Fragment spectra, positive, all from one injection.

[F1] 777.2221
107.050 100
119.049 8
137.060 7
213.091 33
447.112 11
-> Tentative composition C34H42NaO19+. This scan alone may not settle the call. tR 705 s.
Assigned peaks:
  107.050 C7H7O+
  119.049 C8H7O+
  137.060 C8H9O2+
  213.091 C14H13O2+
  447.112 C16H24NaO13+

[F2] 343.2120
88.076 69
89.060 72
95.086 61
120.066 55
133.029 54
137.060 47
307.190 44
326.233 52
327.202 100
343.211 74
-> Likely formula C18H30O6 ([M+H]+, ion C18H31O6+). tR 705 s.
Assigned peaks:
  89.060 C4H9O2+
  95.086 C7H11+
  133.029 C8H5O2+
  137.060 C8H9O2+
  343.211 C18H31O6+ (precursor)

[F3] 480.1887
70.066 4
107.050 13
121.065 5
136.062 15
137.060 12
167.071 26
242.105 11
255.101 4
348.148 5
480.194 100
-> Losses from the precursor: C5H8O4 to 348.148. Low-mass fragments fit 136.062 C5H6N5+, 121.065 C8H9O+, 107.050 C7H7O+, 70.066 C4H8N+. Often a marker: 136.062 (protonated adenine), 70.066 (proline immonium); isomers are possible. No confident formula. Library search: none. tR 705 s.

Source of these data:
Organism: Cyrtopodium glutiniferum
Instrument: Q Exactive Plus
Preparation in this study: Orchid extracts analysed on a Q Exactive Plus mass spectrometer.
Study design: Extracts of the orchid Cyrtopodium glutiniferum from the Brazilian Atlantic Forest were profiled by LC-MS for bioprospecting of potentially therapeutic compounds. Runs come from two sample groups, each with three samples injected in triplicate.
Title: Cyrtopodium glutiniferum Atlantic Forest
